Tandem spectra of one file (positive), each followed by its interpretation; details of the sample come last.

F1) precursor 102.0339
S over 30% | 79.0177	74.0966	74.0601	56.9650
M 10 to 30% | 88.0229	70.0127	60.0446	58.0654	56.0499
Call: No formula scored well. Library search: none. Retention time: 1758 s.

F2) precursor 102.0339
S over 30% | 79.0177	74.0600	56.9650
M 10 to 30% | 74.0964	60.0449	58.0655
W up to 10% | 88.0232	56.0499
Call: No formula scored well. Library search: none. Retention time: 1800 s.

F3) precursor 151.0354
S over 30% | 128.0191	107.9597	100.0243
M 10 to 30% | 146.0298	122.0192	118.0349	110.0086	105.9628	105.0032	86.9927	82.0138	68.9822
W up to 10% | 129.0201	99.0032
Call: Probably not a sample metabolite as such: magnesium adduct ion, MgC5H7N2O2+. Retention time: 1650 s.

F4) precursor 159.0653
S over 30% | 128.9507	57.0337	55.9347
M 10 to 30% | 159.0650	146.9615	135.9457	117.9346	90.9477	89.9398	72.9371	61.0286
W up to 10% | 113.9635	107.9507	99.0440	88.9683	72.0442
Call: Tentative composition C7H11O4+. Some main peaks are unassigned, so the spectrum may be mixed. Retention time: 1676 s.

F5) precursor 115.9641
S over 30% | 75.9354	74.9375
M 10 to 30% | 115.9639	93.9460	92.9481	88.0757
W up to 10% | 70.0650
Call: Reads as inorganic or metal-containing ion. Retention time: 1655 s.

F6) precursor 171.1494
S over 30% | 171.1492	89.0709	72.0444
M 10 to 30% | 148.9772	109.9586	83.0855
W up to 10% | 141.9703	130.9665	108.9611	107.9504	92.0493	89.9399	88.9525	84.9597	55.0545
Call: Tentatively 3-Cyclohexyl-1,1-dimethylurea, CN(C)C(=O)NC1CCCCC1 (C9H18N2O, [M+H]+). This scan alone may not settle the call. Retention time: 1677 s.
Assigned peaks: 55.0545 C4H7+ loss of C5H12N2O; 72.0444 C3H6NO+ loss of C6H13N; 83.0855 C6H11+ loss of C3H8N2O; 89.0709 C3H9N2O+ loss of C6H10; 92.0493 C6H6N+ loss of C3H13NO; 171.1492 C9H19N2O+ precursor
Possible structures for C9H18N2O [M+H]+ (probability): 3-Cyclohexyl-1,1-dimethylurea, CN(C)C(=O)NC1CCCCC1 0.51; something else 0.49

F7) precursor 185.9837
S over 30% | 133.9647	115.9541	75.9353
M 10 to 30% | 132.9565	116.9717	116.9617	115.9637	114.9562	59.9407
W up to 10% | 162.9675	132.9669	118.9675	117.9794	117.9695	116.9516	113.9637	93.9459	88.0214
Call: Reads as inorganic or metal-containing ion. Retention time: 1656 s.

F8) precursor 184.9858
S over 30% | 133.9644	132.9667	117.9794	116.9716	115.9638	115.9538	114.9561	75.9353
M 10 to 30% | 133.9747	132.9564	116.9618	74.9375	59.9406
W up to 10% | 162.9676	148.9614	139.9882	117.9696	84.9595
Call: Reads as inorganic or metal-containing ion. Retention time: 1640 s.

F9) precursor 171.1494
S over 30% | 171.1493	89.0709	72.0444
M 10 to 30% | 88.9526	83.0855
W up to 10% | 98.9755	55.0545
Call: C9H19N2O+; most likely C9H18N2O as [M+H]+. No structure assigned. Retention time: 1698 s.
Assigned peaks: 55.0545 C4H7+ loss of C5H12N2O; 72.0444 C3H6NO+ loss of C6H13N; 83.0855 C6H11+ loss of C3H8N2O; 89.0709 C3H9N2O+ loss of C6H10; 171.1493 C9H19N2O+ precursor
Possible structures for C9H18N2O [M+H]+ (probability): 3-Cyclohexyl-1,1-dimethylurea, CN(C)C(=O)NC1CCCCC1 0.40; something else 0.60

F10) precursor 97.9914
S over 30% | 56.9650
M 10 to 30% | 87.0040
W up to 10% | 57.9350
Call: Reads as inorganic or metal-containing ion. This scan alone may not settle the call. Retention time: 1687 s.

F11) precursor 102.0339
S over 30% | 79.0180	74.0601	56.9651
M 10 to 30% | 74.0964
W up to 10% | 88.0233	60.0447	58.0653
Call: No formula scored well. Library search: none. Retention time: 1779 s.

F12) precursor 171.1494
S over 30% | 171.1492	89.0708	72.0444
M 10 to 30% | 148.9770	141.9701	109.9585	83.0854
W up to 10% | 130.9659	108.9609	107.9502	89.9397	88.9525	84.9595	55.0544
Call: Tentatively 3-Cyclohexyl-1,1-dimethylurea, CN(C)C(=O)NC1CCCCC1 (C9H18N2O, [M+H]+). Retention time: 1651 s.
Assigned peaks: 55.0544 C4H7+ loss of C5H12N2O; 72.0444 C3H6NO+ loss of C6H13N; 83.0854 C6H11+ loss of C3H8N2O; 89.0708 C3H9N2O+ loss of C6H10; 171.1492 C9H19N2O+ precursor
Possible structures for C9H18N2O [M+H]+ (probability): 3-Cyclohexyl-1,1-dimethylurea, CN(C)C(=O)NC1CCCCC1 0.55; something else 0.45

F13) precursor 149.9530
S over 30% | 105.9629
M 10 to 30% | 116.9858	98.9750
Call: Reads as inorganic or metal-containing ion. Retention time: 1658 s.

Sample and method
Source: Mus musculus
Preparation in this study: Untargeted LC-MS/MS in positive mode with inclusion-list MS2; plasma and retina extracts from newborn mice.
Study design: Study of how hypoxia-inducible factor 1 mediated protection against oxygen-induced retinopathy in newborn mice involves serine and 1-carbon metabolism. Untargeted metabolite profiling compares mice given a hypoxia mimetic with controls, in plasma and retina.
This injection: method: positive mode LC-MS/MS; material: retina
Data set: MetaboLights MTBLS856 - GNPS Serine and 1-carbon metabolism are required for HIF-mediated protection against retinopathy of prematurity.
